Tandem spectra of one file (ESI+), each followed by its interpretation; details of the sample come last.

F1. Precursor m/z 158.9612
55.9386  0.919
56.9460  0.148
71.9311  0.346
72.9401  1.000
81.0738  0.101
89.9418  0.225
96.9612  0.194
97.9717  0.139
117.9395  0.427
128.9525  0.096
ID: Likely inorganic or metal-containing ion. Retention time: 311 s.

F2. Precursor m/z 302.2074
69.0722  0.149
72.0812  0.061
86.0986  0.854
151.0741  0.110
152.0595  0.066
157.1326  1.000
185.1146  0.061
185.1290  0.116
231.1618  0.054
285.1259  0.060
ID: Tentative composition C14H28N3O4+. This spectrum alone may not be enough to confirm it. Retention time: 311 s.

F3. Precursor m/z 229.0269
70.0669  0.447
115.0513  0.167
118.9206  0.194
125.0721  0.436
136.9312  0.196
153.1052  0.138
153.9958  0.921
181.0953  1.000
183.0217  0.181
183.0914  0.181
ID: Neutral losses: CH2O2 to 183.0217, C2H5NO2 to 153.9958. Fragments with one fitting formula: 125.0721 C6H9N2O+. Retention time: 312 s.

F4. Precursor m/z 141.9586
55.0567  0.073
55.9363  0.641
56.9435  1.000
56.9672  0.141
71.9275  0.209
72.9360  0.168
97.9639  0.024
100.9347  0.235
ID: Likely inorganic or metal-containing ion. Retention time: 314 s.

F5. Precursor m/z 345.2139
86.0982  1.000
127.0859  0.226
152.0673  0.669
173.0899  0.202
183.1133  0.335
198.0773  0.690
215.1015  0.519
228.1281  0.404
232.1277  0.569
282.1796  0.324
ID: The ion is C15H29N4O5+. Retention time: 314 s.

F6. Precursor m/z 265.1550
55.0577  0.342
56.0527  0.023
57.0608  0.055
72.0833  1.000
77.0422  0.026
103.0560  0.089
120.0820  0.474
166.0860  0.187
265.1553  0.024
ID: Tentative composition C14H21N2O3+. This spectrum alone may not be enough to confirm it. Much of the strong signal is not assigned to this ion. Retention time: 315 s.

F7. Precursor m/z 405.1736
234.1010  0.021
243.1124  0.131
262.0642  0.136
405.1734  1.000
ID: Likely formula C17H26N4O6 ([M+Na]+, ion C17H26N4NaO6+). Class: Carboxylic acids and derivatives. This ion alone may not settle the call. Retention time: 315 s.

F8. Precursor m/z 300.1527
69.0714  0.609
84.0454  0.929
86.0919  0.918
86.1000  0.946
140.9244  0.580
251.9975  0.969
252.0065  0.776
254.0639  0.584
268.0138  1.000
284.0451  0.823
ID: Tentative composition C13H22N3O5+. A better scan would help confirm this. Much of the strong signal is not assigned to this ion. Retention time: 320 s.

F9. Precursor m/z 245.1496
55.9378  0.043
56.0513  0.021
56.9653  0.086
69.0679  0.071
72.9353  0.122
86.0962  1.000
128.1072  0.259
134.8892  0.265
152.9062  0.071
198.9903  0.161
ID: Fragments with one fitting formula: 86.0962 C5H12N+. Tentative formulas, best first: C11H21N2O4+ (38% of fragment height). Retention time: 322 s.

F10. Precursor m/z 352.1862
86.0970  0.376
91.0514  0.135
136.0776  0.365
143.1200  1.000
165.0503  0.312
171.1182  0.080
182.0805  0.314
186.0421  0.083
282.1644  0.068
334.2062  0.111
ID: The ion is C17H26N3O5+. A better scan would help confirm this. Much of the strong signal is not assigned to this ion. Retention time: 322 s.

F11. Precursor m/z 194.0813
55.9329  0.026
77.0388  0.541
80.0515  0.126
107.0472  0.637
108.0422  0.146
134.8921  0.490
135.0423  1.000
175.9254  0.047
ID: Tentative composition C10H12NO3+. A better scan would help confirm this. Much of the strong signal is not assigned to this ion. Retention time: 323 s.

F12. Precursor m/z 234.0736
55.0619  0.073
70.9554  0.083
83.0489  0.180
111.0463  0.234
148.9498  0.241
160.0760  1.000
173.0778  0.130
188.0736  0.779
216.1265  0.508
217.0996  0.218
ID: Tentative composition C10H13NNaO4+. This ion alone may not settle the call. Much of the strong signal is not assigned to this ion. Retention time: 323 s.

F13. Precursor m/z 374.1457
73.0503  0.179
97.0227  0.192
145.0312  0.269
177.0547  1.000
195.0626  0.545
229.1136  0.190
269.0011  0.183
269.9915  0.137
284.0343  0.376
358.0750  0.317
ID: Tentative composition C16H24NO9+. Much of the strong signal is not assigned to this ion. Retention time: 323 s.

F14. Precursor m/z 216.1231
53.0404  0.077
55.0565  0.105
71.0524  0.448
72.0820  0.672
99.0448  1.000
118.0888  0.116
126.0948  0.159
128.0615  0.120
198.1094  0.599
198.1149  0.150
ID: Tentative composition C10H18NO4+. This spectrum alone may not be enough to confirm it. Retention time: 325 s.
Ranked candidates for C10H17NO4 [M+H]+: 3-methyl-2-(4-oxopentanoylamino)butanoic acid, CC(=O)CCC(=O)NC(C(=O)O)C(C)C (0.34) | not listed (0.66)
Peak assignments: 72.0820 C4H10N+ | 99.0448 C5H7O2+ | 128.0615 C10H8+•

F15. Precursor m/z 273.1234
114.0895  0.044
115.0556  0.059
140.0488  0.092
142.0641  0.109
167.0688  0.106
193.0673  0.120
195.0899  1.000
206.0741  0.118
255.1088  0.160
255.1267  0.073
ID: Tentative formulas, best first: C15H17N2O3+ (47% of fragment height). The first would be C15H16N2O3 as [M+H]+. If C15H17N2O3+: fragments: 140.0488 C10H6N+, 115.0556 C9H7+. Retention time: 326 s.

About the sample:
Source given for the study: vinegar
MS platform: Agilent 5977B,  TripleTOF5600
Sample: material: commercial vinegar
Data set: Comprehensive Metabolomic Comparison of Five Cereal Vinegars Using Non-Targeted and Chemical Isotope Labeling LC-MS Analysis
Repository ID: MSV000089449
